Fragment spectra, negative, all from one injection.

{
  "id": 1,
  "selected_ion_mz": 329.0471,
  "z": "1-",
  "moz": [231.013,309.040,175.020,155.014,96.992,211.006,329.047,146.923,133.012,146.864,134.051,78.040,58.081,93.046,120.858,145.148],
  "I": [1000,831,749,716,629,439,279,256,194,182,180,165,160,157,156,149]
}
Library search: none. Formula: undetermined. Neutral losses: HF to 309.040. Retention time: 0.2 min. Energy setting: 30.

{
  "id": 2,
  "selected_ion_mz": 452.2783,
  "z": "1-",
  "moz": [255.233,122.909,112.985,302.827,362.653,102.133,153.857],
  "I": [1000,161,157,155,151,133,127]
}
A weak lead: LPE 16:0, C21H44NO7P, [M-H]-. Retention time: 2.4 min. Energy setting: 30.
Assigned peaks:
- m/z 255.233 C16H31O2-

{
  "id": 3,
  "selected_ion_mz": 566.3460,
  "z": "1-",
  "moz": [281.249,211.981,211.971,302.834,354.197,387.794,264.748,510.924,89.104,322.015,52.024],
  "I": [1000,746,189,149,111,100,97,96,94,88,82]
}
A weak lead: LPC 18:1, C26H52NO7P, [M+HCOO]-. Retention time: 2.6 min. Energy setting: 30.

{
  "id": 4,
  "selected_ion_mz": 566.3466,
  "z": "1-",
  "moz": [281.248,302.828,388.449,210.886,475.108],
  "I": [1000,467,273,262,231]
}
Probably LPC 18:1, C26H52NO7P, as [M+HCOO]-. Some main peaks are unassigned, so the spectrum may be mixed. Retention time: 2.9 min. Energy setting: 30.

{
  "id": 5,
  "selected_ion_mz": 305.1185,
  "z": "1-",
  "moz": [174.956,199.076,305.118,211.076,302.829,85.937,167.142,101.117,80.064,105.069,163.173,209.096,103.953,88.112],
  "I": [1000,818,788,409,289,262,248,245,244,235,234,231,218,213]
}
The ion is C20H17O3-. This scan alone may not settle the call. Some main peaks are unassigned, so the spectrum may be mixed. Retention time: 1.1 min. Energy setting: 30.

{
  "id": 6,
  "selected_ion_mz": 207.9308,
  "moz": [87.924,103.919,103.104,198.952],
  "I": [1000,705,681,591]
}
Reads as inorganic or metal-containing ion. Retention time: 0.3 min. Energy setting: 30.

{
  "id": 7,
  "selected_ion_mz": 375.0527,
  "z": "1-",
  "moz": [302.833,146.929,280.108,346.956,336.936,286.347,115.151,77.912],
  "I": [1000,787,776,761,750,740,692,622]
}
Reads as inorganic or metal-containing ion. Retention time: 0.7 min. Energy setting: 30.

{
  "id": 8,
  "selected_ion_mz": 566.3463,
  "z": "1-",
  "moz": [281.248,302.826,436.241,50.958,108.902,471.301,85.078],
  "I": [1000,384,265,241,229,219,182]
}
A weak lead: LPC 18:1, C26H52NO7P, [M+HCOO]-. Retention time: 2.4 min. Energy setting: 30.

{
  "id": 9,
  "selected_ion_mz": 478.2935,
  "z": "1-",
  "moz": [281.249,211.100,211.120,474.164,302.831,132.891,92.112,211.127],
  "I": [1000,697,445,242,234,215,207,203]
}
A weak lead: LPE 18:1, C23H46NO7P, [M-H]-. Retention time: 2.5 min. Energy setting: 30.
Assigned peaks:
- m/z 281.249 C18H33O2-
- m/z 211.100 C14H13NO-•

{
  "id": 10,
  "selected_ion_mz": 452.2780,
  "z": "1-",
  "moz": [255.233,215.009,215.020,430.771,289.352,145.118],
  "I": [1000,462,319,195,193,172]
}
A weak lead: LPE 16:0, C21H44NO7P, [M-H]-. Retention time: 2.8 min. Energy setting: 30.

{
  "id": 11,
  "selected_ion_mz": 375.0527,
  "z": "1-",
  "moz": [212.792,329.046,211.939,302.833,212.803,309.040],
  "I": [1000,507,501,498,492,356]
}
Reads as inorganic or metal-containing ion. Retention time: 1.0 min. Energy setting: 30.

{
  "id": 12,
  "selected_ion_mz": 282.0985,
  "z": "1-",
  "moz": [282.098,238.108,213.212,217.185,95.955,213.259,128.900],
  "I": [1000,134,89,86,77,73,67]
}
Best ion formula, uncertain: C13H16NO6-. This scan alone may not settle the call. Retention time: 1.1 min. Energy setting: 30.

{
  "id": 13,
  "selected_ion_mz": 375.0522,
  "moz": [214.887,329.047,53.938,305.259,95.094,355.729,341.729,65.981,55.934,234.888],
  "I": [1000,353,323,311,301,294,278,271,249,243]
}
Reads as inorganic or metal-containing ion. Retention time: 2.6 min. Energy setting: 30.

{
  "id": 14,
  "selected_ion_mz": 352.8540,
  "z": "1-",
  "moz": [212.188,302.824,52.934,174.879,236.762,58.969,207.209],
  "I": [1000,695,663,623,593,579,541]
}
Reads as inorganic or metal-containing ion. Retention time: 0.6 min. Energy setting: 30.

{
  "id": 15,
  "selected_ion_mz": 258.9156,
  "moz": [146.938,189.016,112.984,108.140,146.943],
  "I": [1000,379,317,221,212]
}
Reads as inorganic or metal-containing ion. Retention time: 2.6 min. Energy setting: 30.

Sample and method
Mass spectrometer: Thermo Q Exactive HF-X Orbitrap
Run type: pooled QC
Method: data-dependent MS2, negative mode
Sample: material: Hep3B Cells; chromatography: Reversed phase; Thermo Accucore C30 (150 x 2.1mm,2.6um)
Data set: Hep3B PNPLA3 wild type and PNPLA3(I148M) lipidomics
Accession: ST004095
